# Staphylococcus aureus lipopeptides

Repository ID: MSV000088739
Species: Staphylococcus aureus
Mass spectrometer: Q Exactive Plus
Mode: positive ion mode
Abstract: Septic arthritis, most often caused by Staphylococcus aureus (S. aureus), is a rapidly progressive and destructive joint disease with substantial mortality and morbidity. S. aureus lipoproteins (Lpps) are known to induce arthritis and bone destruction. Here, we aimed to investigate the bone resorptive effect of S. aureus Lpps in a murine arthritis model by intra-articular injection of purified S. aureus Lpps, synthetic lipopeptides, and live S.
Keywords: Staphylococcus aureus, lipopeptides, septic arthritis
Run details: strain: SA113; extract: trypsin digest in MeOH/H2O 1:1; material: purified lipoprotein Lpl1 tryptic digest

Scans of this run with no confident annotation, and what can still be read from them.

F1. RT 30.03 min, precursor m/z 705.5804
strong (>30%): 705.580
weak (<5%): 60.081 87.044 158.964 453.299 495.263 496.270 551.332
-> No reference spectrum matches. Formula: undetermined. Low-mass fragments fit 87.044 C4H7O2+, 60.081 C3H10N+.

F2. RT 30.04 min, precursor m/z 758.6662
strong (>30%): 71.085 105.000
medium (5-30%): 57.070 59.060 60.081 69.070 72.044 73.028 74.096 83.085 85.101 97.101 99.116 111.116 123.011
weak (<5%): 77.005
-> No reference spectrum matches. Candidate ion formulas, none certain: C45H92NO5S+, score 0.21. Low-mass fragments fit 111.116 C8H15+, 99.116 C7H15+, 97.101 C7H13+, 85.101 C6H13+, 83.085 C6H11+, 74.096 C4H12N+, 73.028 C3H5O2+, 72.044 C3H6NO+, 71.085 C5H11+, 69.070 C5H9+, 60.081 C3H10N+, 59.060 C2H7N2+, 57.070 C4H9+.

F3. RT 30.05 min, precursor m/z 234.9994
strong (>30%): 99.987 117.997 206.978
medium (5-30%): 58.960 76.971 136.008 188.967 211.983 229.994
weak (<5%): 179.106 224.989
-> Likely inorganic or metal-containing ion.

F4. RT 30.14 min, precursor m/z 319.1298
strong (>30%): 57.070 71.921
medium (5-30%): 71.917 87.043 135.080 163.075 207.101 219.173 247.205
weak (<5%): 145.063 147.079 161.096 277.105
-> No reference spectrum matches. Formula: undetermined. Low-mass fragments fit 135.080 C9H11O+, 87.043 C4H7O2+, 57.070 C4H9+.

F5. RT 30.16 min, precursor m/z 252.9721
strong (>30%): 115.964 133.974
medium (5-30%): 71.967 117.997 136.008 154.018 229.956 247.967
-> Likely inorganic or metal-containing ion.

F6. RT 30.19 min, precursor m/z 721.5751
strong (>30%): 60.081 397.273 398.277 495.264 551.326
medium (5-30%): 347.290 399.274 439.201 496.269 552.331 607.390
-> Best ion formula, uncertain: C42H82NaO5S+. Another ion of the same compound would help confirm this. Much of the strong signal is not assigned to this ion.

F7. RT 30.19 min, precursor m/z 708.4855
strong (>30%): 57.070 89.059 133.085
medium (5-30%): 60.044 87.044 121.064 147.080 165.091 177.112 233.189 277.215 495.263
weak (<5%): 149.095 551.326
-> [M+NH4]+ of C36H66O12, probably Octoxynol-11, CC(C)(C)CC(C)(C)c1ccc(OCCOCCOCCOCCOCCOCCOCCOCCOCCOCCOCCO)cc1. Likely class: Benzene and substituted derivatives.
Assigned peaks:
- 57.070 C4H9+ from *C(C)(C)C
- 87.044 C4H7O2+
- 89.059 C4H9O2+ from *CCOCCO
- 121.064 C8H9O+
- 133.085 C6H13O3+ from *CCOCCOCCO
- 147.080 C10H11O+
- 149.095 C10H13O+
- 165.091 C10H13O2+
- 177.112 C8H17O4+ from *CCOCCOCCOCCO
- 233.189 C16H25O+ from *CCOc1ccc(C(C)(C)CC(C)(C)C)cc1
- 277.215 C18H29O2+ from *CCOCCOc1ccc(C(C)(C)CC(C)(C)C)cc1
Candidates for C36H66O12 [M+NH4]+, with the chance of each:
- 74% Octoxynol-11, CC(C)(C)CC(C)(C)c1ccc(OCCOCCOCCOCCOCCOCCOCCOCCOCCOCCOCCO)cc1
- 3% CCCCCCCCc1ccc(OCCOCCOCCOCCOCCOCCOCCOCCOCCOCCOCCO)cc1
- 23% not listed

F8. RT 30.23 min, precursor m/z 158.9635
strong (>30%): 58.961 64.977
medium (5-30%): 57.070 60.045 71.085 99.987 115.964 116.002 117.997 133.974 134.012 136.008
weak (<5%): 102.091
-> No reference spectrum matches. Formula: undetermined.

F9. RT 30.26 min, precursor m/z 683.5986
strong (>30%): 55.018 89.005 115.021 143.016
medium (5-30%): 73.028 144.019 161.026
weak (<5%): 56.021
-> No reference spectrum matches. Candidate ion formulas, none certain: C42H83O4S+, score 0.13. Low-mass fragments fit 73.028 C3H5O2+, 55.018 C3H3O+.

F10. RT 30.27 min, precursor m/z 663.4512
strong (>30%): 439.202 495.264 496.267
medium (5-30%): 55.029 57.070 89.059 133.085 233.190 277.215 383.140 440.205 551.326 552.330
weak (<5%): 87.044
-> [M+H]+ of C42H63O4P, probably Tris(2,4-di-tert-butylphenyl)phosphate, CC(C)(C)c1ccc(OP(=O)(Oc2ccc(C(C)(C)C)cc2C(C)(C)C)Oc2ccc(C(C)(C)C)cc2C(C)(C)C)c(C(C)(C)C)c1. Likely class: Organic phosphoric acids and derivatives.
Assigned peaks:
- 57.070 C4H9+ from *C(C)(C)C
- 233.190 C16H25O+
- 383.140 C22H24O4P+
- 439.202 C26H32O4P+
- 495.264 C30H40O4P+
- 551.326 C34H48O4P+
Candidates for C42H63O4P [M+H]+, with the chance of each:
- 80% Tris(2,4-di-tert-butylphenyl)phosphate, CC(C)(C)c1ccc(OP(=O)(Oc2ccc(C(C)(C)C)cc2C(C)(C)C)Oc2ccc(C(C)(C)C)cc2C(C)(C)C)c(C(C)(C)C)c1
- 20% not listed

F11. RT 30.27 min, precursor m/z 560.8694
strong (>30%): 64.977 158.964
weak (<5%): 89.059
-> Likely inorganic or metal-containing ion.

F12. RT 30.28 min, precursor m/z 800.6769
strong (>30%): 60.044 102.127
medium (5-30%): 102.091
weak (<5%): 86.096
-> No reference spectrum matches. Formula: undetermined. Low-mass fragments fit 102.127 C6H16N+, 102.091 C5H12NO+, 60.044 C2H6NO+.

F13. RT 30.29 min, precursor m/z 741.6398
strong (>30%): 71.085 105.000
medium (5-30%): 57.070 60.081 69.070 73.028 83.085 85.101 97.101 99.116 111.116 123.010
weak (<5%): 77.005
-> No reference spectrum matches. Formula: undetermined. Low-mass fragments fit 111.116 C8H15+, 99.116 C7H15+, 97.101 C7H13+, 85.101 C6H13+, 83.085 C6H11+, 73.028 C3H5O2+, 71.085 C5H11+, 69.070 C5H9+, 60.081 C3H10N+, 57.070 C4H9+.

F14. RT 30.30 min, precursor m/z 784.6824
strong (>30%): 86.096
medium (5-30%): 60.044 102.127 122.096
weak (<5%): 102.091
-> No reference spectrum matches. Formula: undetermined. Low-mass fragments fit 122.096 C8H12N+, 102.127 C6H16N+, 86.096 C5H12N+, 60.044 C2H6NO+. Commonly read as 86.096 (leucine or isoleucine immonium), though other structures fit.

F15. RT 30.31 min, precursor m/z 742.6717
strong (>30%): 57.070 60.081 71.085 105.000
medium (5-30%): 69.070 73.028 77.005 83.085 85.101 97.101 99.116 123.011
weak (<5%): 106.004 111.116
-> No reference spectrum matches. Candidate ion formulas, none certain: C45H92NO4S+, score 0.27. Low-mass fragments fit 99.116 C7H15+, 97.101 C7H13+, 85.101 C6H13+, 83.085 C6H11+, 73.028 C3H5O2+, 71.085 C5H11+, 69.070 C5H9+, 60.081 C3H10N+, 57.070 C4H9+.

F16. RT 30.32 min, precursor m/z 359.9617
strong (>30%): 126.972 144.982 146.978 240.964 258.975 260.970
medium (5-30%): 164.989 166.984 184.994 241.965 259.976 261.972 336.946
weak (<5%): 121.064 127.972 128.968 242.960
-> Likely inorganic or metal-containing ion.

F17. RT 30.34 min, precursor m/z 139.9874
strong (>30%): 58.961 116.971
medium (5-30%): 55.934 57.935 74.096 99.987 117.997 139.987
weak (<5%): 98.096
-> Likely inorganic or metal-containing ion.

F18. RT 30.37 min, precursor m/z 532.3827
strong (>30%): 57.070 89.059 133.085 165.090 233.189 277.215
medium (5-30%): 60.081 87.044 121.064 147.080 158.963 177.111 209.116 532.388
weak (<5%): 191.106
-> [M+NH4]+ of C28H50O8, probably CC(C)(C)CC(C)(C)c1ccc(OCCOCCOCCOCCOCCOCCOCCO)cc1. Likely class: Benzene and substituted derivatives.
Assigned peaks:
- 57.070 C4H9+ from *C(C)(C)C
- 87.044 C4H7O2+
- 121.064 C8H9O+
- 147.080 C10H11O+
- 165.090 C10H13O2+
- 191.106 C12H15O2+
- 209.116 C12H17O3+
- 233.189 C16H25O+ from *CCOc1ccc(C(C)(C)CC(C)(C)C)cc1
- 277.215 C18H29O2+ from *CCOCCOc1ccc(C(C)(C)CC(C)(C)C)cc1
- 532.388 C28H54NO8+ (precursor)
Candidates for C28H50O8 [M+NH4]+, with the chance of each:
- 78% CC(C)(C)CC(C)(C)c1ccc(OCCOCCOCCOCCOCCOCCOCCO)cc1
- 22% not listed

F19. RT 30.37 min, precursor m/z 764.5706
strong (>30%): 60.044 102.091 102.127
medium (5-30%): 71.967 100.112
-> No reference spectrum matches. Formula: undetermined. Low-mass fragments fit 102.127 C6H16N+, 102.091 C5H12NO+, 100.112 C6H14N+, 60.044 C2H6NO+.

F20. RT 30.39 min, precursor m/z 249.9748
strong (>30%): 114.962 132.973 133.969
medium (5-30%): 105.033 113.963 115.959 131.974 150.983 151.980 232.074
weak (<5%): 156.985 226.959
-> Likely inorganic or metal-containing ion.

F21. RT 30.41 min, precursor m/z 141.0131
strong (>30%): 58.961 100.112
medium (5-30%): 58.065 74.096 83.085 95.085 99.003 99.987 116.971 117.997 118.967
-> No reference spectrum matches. Formula: undetermined.

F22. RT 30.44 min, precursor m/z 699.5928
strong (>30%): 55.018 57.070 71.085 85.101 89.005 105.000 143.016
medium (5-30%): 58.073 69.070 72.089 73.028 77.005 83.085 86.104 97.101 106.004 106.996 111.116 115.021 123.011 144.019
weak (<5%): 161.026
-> Best ion formula, uncertain: C42H83O5S+. A better scan would help confirm this.
Assigned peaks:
- 55.018 C3H3O+
- 57.070 C4H9+
- 69.070 C5H9+
- 71.085 C5H11+
- 73.028 C3H5O2+
- 77.005 C2H5OS+
- 83.085 C6H11+
- 85.101 C6H13+
- 89.005 C3H5OS+
- 97.101 C7H13+
- 105.000 C3H5O2S+
- 111.116 C8H15+
- 115.021 C5H7OS+
- 123.011 C3H7O3S+
- 143.016 C6H7O2S+
- 161.026 C6H9O3S+
Candidates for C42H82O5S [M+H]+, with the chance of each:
- 17% octadecyl 3-(3-octadecoxy-3-oxopropyl)sulfinylpropanoate, CCCCCCCCCCCCCCCCCCOC(=O)CCS(=O)CCC(=O)OCCCCCCCCCCCCCCCCCC
- 83% not listed
